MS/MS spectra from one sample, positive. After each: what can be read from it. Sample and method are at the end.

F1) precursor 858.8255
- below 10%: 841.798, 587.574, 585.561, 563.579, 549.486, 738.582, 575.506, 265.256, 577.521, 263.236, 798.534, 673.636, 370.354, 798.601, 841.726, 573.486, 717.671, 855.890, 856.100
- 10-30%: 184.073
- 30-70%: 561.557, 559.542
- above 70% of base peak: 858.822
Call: No formula scored well. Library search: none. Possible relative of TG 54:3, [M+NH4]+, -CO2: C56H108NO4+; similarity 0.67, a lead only. tR 11.3 min.

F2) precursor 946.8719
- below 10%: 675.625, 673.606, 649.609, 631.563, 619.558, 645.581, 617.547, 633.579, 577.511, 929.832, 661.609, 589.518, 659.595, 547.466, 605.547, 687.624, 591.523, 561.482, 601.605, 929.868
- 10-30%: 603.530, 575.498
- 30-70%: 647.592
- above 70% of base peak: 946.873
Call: Ion formula C60H116NO6+; adduct and structure open. tR 11.3 min.

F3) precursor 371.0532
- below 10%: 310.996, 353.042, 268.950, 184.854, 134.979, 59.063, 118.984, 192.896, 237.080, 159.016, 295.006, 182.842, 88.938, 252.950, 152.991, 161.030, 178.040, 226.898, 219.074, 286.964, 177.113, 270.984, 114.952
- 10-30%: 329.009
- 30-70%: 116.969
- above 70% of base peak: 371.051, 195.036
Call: Reads as metal adduct ion. A better scan would help confirm this. Estimated probability 0.76. tR 11.3 min.

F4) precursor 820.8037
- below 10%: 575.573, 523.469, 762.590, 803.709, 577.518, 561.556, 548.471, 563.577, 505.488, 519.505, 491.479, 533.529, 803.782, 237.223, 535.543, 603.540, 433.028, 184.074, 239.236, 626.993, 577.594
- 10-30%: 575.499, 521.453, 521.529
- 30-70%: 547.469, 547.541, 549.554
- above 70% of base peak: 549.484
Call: Best ion formula, uncertain: C53H106NO4+. This ion alone may not settle the call. Some main peaks are unassigned, so the spectrum may be mixed. tR 11.3 min.

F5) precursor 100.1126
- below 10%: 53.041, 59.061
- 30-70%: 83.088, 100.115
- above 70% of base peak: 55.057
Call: Ion formula C6H14N+; adduct and structure open. tR 11.5 min.

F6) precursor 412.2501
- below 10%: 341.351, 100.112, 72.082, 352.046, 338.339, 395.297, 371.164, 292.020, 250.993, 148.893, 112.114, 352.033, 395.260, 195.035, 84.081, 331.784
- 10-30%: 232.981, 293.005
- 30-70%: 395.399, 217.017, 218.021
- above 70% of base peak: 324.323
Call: By mass alone: 100.112 C6H14N+, 72.082 C4H10N+. No formula scored well. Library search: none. tR 11.5 min.

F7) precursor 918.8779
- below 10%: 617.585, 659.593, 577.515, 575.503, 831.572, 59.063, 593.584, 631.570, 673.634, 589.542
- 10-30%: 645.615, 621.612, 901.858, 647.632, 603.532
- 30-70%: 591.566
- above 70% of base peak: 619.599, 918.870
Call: Precursor loses NH3 to 901.858. No formula scored well. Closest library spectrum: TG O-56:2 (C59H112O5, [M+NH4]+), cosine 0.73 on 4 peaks; too weak to name it. tR 11.6 min.

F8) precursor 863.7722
- below 10%: 590.594, 589.593 [C40H77O2+], 564.500 [C35H66NO4+], 576.577 [C38H74NO2+], 59.064, 563.503, 590.512 [C37H68NO4+], 575.566, 577.516, 592.531 [C37H70NO4+], 564.586, 804.591, 592.587, 534.526 [C35H68NO2+], 575.511, 578.512 [C36H68NO4+], 533.532 [C36H69O2+], 860.968, 604.623, 565.516 [C36H69O4+], 603.598, 577.574, 535.555 [C35H71N2O+], 576.512, 563.578 [C38H75O2+], 575.488, 564.564
- above 70% of base peak: 863.774 [C53H103N2O6+ precursor]
Call: Best ion formula, uncertain: C53H103N2O6+. This ion alone may not settle the call. Estimated probability 0.58. tR 11.6 min.

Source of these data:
Organism: Mus musculus
Study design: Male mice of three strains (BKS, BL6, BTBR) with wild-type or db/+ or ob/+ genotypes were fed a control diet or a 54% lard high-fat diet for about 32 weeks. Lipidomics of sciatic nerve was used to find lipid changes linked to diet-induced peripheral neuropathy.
Method: QTOF positive mode
Time: 36 weeks of age
Strain: BL6 (C57BL/6J)
Treatment: control diet
Material: sciatic nerve
Genotype: wild type
Data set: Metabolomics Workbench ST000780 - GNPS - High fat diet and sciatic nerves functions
